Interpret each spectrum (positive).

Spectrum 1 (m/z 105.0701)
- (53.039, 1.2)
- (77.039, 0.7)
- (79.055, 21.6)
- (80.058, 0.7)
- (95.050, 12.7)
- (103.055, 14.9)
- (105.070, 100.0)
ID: Composition C8H9+; not identified further. Eluted at 5.2 min.

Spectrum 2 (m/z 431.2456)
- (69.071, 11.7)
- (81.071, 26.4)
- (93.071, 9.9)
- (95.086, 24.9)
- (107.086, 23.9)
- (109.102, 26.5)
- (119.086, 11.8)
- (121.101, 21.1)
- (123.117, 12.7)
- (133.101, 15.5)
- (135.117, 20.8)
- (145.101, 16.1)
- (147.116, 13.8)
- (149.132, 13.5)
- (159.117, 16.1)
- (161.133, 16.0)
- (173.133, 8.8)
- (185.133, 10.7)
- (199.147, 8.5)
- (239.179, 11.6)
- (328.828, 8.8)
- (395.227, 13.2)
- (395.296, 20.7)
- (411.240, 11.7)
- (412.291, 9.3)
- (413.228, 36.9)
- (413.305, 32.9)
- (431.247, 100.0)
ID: Mass differences fit HF to 411.240, 2 H2O to 395.227. By mass alone: 173.133 C13H17+, 161.133 C12H17+, 159.117 C12H15+, 145.101 C11H13+, 135.117 C10H15+, 133.101 C10H13+, 123.117 C9H15+, 121.101 C9H13+, 119.086 C9H11+, 109.102 C8H13+, 107.086 C8H11+, 95.086 C7H11+, 93.071 C7H9+, 81.071 C6H9+, 69.071 C5H9+. Eluted at 5.2 min.

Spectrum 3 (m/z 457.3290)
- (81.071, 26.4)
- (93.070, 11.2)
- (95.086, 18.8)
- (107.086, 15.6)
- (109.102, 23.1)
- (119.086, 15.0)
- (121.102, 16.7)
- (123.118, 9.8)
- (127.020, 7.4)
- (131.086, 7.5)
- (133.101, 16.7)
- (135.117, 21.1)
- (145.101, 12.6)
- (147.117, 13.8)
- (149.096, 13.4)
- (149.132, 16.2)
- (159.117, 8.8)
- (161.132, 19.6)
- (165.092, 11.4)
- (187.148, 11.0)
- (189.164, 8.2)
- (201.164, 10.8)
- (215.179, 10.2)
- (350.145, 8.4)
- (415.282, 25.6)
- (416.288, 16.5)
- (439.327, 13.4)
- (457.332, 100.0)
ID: Best ion formula, uncertain: C29H45O4+. This scan alone may not settle the call. Eluted at 5.2 min.
Peaks:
  m/z 81.071 C6H9+
  m/z 93.070 C7H9+
  m/z 95.086 C7H11+
  m/z 107.086 C8H11+
  m/z 109.102 C8H13+
  m/z 119.086 C9H11+
  m/z 121.102 C9H13+
  m/z 123.118 C9H15+
  m/z 131.086 C10H11+
  m/z 133.101 C10H13+
  m/z 135.117 C10H15+
  m/z 145.101 C11H13+
  m/z 147.117 C11H15+
  m/z 149.096 C10H13O+
  m/z 149.132 C11H17+
  m/z 159.117 C12H15+
  m/z 161.132 C12H17+
  m/z 165.092 C10H13O2+
  m/z 187.148 C14H19+
  m/z 189.164 C14H21+
  m/z 201.164 C15H21+
  m/z 215.179 C16H23+
  m/z 457.332 C29H45O4+ (precursor)

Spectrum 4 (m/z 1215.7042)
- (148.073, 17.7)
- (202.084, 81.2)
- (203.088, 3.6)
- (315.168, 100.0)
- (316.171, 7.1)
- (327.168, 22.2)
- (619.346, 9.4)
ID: Best ion formula, uncertain: C66H96N8NaO12+. Eluted at 5.2 min.
Candidates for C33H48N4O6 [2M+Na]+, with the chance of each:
  Stercobilinogen, CCC1C(=O)NC(Cc2[nH]c(Cc3[nH]c(CC4NC(=O)C(C)C4CC)c(C)c3CCC(=O)O)c(CCC(=O)O)c2C)C1C: 0.30
  none of these: 0.70
Peaks:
  m/z 148.073 C7H11NNaO+

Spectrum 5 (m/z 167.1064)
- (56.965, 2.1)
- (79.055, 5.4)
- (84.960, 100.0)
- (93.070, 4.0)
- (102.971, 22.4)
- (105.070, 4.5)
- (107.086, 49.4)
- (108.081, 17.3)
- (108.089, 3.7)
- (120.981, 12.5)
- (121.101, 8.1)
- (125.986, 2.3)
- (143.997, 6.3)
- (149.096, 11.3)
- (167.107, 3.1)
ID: Composition C10H15O2+; not identified further. This scan alone may not settle the call. Some main peaks are unassigned, so the spectrum may be mixed. Eluted at 5.2 min.

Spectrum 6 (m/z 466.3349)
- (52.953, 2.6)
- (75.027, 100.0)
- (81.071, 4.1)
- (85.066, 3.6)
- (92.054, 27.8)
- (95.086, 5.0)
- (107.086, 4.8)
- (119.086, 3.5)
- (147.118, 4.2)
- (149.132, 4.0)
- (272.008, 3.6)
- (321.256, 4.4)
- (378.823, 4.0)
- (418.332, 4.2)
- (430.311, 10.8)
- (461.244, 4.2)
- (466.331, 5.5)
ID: [M+H]+ of C27H47NO3S; a weak lead is CSCCNC(=O)CCC(C)C1CCC2C3C(O)CC4CC(O)CCC4(C)C3CCC12C or something close to it. Eluted at 5.2 min.
Candidates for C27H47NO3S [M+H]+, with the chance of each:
  CSCCNC(=O)CCC(C)C1CCC2C3C(O)CC4CC(O)CCC4(C)C3CCC12C: 0.20
  CSCCNC(=O)CCC(C)C1CCC2C3CCC4CC(O)CCC4(C)C3CC(O)C12C: 0.08
  CSCCNC(=O)CCC(C)C1CCC2C3CC(O)C4CC(O)CCC4(C)C3CCC12C (in silico): 0.05
  none of these: 0.67
Peaks:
  m/z 75.027 C3H7S+
  m/z 81.071 C6H9+
  m/z 92.054 C3H10NS+
  m/z 95.086 C7H11+
  m/z 107.086 C8H11+
  m/z 147.118 C11H15+
  m/z 149.132 C11H17+
  m/z 418.332 C26H44NO3+ loss of CH4S
  m/z 466.331 C27H48NO3S+ (precursor)

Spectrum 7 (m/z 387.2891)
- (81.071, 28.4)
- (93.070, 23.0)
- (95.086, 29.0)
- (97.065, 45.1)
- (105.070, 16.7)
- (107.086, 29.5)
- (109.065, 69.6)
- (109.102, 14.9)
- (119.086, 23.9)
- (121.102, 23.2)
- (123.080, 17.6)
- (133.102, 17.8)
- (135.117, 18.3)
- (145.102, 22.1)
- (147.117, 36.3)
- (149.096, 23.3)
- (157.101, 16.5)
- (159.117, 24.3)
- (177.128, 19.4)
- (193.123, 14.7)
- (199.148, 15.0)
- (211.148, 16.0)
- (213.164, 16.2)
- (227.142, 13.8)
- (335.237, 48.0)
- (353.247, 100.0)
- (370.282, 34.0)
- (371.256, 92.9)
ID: Composition C25H39O3+; not identified further. Eluted at 5.3 min.
Peaks:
  m/z 81.071 C6H9+
  m/z 93.070 C7H9+
  m/z 95.086 C7H11+
  m/z 97.065 C6H9O+
  m/z 105.070 C8H9+
  m/z 107.086 C8H11+
  m/z 109.065 C7H9O+
  m/z 109.102 C8H13+
  m/z 119.086 C9H11+
  m/z 121.102 C9H13+
  m/z 123.080 C8H11O+
  m/z 133.102 C10H13+
  m/z 135.117 C10H15+
  m/z 145.102 C11H13+
  m/z 147.117 C11H15+
  m/z 149.096 C10H13O+
  m/z 157.101 C12H13+
  m/z 159.117 C12H15+
  m/z 177.128 C12H17O+
  m/z 193.123 C12H17O2+
  m/z 199.148 C15H19+
  m/z 211.148 C16H19+
  m/z 213.164 C16H21+
  m/z 335.237 C24H31O+ loss of CH8O2

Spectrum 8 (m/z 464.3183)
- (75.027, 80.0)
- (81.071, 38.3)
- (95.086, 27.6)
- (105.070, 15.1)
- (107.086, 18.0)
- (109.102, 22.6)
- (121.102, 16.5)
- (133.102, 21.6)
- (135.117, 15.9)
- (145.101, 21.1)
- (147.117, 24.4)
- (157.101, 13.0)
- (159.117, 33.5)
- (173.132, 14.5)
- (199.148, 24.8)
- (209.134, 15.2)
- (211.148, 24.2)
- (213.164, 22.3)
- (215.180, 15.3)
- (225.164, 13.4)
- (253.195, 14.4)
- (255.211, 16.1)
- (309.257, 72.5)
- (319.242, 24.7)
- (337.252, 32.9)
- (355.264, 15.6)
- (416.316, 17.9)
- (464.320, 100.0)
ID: C27H46NO3S+; most likely C27H45NO3S as [M+H]+. No structure assigned. Eluted at 5.3 min.
Candidates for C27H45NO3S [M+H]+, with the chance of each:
  CSCCNC(=O)CCC(C)C1CCC2C3CCC4CC(O)CCC4(C)C3CC(=O)C12C (in silico): 0.13
  CSCCNC(=O)CC=C(C)C1CCC2C3C(O)CC4CC(O)CCC4(C)C3CCC12C (in silico): 0.03
  none of these: 0.84
Peaks:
  m/z 75.027 C3H7S+
  m/z 81.071 C6H9+
  m/z 95.086 C7H11+
  m/z 105.070 C8H9+
  m/z 107.086 C8H11+
  m/z 109.102 C8H13+
  m/z 121.102 C9H13+
  m/z 133.102 C10H13+
  m/z 135.117 C10H15+
  m/z 145.101 C11H13+
  m/z 147.117 C11H15+
  m/z 157.101 C12H13+
  m/z 159.117 C12H15+
  m/z 199.148 C15H19+
  m/z 209.134 C16H17+
  m/z 211.148 C16H19+
  m/z 213.164 C16H21+
  m/z 215.180 C16H23+
  m/z 225.164 C17H21+
  m/z 253.195 C19H25+
  m/z 255.211 C19H27+
  m/z 319.242 C24H31+
  m/z 337.252 C24H33O+
  m/z 355.264 C24H35O2+
  m/z 416.316 C26H42NO3+ loss of CH4S
  m/z 464.320 C27H46NO3S+ (precursor)

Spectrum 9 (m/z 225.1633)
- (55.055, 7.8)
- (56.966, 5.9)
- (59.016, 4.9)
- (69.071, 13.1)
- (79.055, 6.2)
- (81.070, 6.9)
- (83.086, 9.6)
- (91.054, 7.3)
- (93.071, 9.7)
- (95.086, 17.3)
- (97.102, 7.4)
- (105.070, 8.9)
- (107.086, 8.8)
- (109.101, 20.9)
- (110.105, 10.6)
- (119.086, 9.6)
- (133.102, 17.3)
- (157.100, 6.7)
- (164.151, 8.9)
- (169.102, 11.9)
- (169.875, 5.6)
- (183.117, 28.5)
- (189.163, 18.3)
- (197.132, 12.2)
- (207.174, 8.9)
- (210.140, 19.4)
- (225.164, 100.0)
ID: Best ion formula, uncertain: C17H21+. Eluted at 5.4 min.
Peaks:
  m/z 55.055 C4H7+
  m/z 69.071 C5H9+
  m/z 79.055 C6H7+
  m/z 81.070 C6H9+
  m/z 83.086 C6H11+
  m/z 91.054 C7H7+
  m/z 93.071 C7H9+
  m/z 95.086 C7H11+
  m/z 97.102 C7H13+
  m/z 105.070 C8H9+
  m/z 107.086 C8H11+
  m/z 109.101 C8H13+
  m/z 119.086 C9H11+
  m/z 133.102 C10H13+ loss of C7H8
  m/z 169.102 C13H13+ loss of C4H8
  m/z 183.117 C14H15+ loss of C3H6
  m/z 197.132 C15H17+ loss of C2H4
  m/z 210.140 C16H18+•
  m/z 225.164 C17H21+ (precursor)

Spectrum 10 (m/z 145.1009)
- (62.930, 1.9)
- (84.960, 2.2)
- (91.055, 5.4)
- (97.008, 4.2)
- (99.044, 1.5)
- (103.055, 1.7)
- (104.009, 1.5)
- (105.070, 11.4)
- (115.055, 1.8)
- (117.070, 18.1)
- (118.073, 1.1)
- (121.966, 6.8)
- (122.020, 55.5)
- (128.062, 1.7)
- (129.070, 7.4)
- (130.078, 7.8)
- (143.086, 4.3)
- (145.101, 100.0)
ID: Composition C11H13+; not identified further. Eluted at 5.2 min.

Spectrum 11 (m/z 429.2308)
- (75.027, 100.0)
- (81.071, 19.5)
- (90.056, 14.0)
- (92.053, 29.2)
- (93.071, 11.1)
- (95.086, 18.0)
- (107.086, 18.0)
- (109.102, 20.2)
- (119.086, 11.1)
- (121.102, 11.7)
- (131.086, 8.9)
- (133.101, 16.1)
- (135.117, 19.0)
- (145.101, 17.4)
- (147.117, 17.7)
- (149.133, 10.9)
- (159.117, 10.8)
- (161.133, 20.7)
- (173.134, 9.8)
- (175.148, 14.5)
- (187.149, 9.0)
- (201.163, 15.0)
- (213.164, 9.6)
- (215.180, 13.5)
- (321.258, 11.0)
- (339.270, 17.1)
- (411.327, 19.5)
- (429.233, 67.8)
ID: By mass alone: 173.134 C13H17+, 161.133 C12H17+, 159.117 C12H15+, 149.133 C11H17+, 147.117 C11H15+, 145.101 C11H13+, 135.117 C10H15+, 133.101 C10H13+, 131.086 C10H11+, 121.102 C9H13+, 119.086 C9H11+, 109.102 C8H13+, 107.086 C8H11+, 95.086 C7H11+, 93.071 C7H9+, 90.056 C3H8NO2+, 81.071 C6H9+. Eluted at 5.3 min.

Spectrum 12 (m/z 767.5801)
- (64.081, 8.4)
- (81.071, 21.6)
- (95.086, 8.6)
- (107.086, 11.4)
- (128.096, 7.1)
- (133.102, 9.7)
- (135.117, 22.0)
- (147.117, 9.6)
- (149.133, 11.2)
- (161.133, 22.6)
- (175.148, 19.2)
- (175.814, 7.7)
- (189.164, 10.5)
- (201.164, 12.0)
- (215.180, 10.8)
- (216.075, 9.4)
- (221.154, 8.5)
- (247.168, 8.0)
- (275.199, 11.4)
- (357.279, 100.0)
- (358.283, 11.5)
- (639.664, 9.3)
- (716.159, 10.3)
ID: C48H79O7+; most likely C48H78O7 as [M+H]+. No structure assigned. Eluted at 5.2 min.
Peaks:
  m/z 81.071 C6H9+
  m/z 95.086 C7H11+
  m/z 107.086 C8H11+
  m/z 133.102 C10H13+
  m/z 135.117 C10H15+
  m/z 147.117 C11H15+
  m/z 149.133 C11H17+
  m/z 161.133 C12H17+
  m/z 175.148 C13H19+
  m/z 189.164 C14H21+
  m/z 201.164 C15H21+
  m/z 215.180 C16H23+
  m/z 221.154 C14H21O2+
  m/z 357.279 C24H37O2+

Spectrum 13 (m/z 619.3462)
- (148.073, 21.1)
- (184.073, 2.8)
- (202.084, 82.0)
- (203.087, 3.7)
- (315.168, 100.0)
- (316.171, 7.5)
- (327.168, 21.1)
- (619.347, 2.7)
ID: [M+Na]+ of C33H48N4O6, probably Stercobilinogen, CCC1C(=O)NC(Cc2[nH]c(Cc3[nH]c(CC4NC(=O)C(C)C4CC)c(C)c3CCC(=O)O)c(CCC(=O)O)c2C)C1C. Eluted at 5.2 min.
Candidates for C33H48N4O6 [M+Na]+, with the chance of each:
  Stercobilinogen, CCC1C(=O)NC(Cc2[nH]c(Cc3[nH]c(CC4NC(=O)C(C)C4CC)c(C)c3CCC(=O)O)c(CCC(=O)O)c2C)C1C: 0.77
  none of these: 0.23
Peaks:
  m/z 148.073 C7H11NNaO+
  m/z 202.084 C10H13NNaO2+
  m/z 619.347 C33H48N4NaO6+ (precursor)

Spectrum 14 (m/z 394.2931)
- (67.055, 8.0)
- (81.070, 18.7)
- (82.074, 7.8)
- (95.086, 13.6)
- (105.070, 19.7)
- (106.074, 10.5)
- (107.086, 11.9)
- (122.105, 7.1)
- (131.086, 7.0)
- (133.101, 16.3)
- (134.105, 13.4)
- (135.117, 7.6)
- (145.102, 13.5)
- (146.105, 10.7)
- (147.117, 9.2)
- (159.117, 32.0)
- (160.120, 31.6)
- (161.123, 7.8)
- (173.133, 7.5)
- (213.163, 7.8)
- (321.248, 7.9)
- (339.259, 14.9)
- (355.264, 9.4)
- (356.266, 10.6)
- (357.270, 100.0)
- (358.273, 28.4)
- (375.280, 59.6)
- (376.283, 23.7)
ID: By mass alone: 173.133 C13H17+, 159.117 C12H15+, 147.117 C11H15+, 145.102 C11H13+, 135.117 C10H15+, 133.101 C10H13+, 131.086 C10H11+, 107.086 C8H11+, 105.070 C8H9+, 95.086 C7H11+, 81.070 C6H9+, 67.055 C5H7+. Eluted at 5.3 min.

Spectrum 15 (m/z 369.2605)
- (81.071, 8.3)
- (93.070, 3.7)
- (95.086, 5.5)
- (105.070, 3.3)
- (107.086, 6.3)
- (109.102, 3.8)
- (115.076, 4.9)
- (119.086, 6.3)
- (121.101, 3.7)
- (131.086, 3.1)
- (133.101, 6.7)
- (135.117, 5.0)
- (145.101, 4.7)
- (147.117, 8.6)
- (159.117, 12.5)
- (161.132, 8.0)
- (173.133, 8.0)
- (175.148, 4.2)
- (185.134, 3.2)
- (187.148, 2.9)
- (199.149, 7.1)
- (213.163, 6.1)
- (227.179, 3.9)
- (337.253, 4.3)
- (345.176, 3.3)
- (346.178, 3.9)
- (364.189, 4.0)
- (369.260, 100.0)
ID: By mass alone: 173.133 C13H17+, 161.132 C12H17+, 159.117 C12H15+, 147.117 C11H15+, 145.101 C11H13+, 135.117 C10H15+, 133.101 C10H13+, 131.086 C10H11+, 121.101 C9H13+, 119.086 C9H11+, 115.076 C6H11O2+, 109.102 C8H13+, 107.086 C8H11+, 105.070 C8H9+, 95.086 C7H11+, 93.070 C7H9+, 81.071 C6H9+. Eluted at 5.3 min.

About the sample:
Organism: Rattus norvegicus
Mass spectrometer: Q Exactive
Preparation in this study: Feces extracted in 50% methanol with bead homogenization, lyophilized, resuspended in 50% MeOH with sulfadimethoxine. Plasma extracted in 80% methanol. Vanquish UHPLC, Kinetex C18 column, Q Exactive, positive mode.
This injection: extract: methanol-water methanol-water (1:1); latitude and longitude as deposited: 42.06 N, 87.67 W; treatment: prebiotic diet (GOS and polydextrose); strain: Sprague Dawley; method: C18 reverse phase, positive mode, Q Exactive; material: feces; sleep: sleep deprivation; time: time point 3
Title: ONR Primary - Stool and Plasma
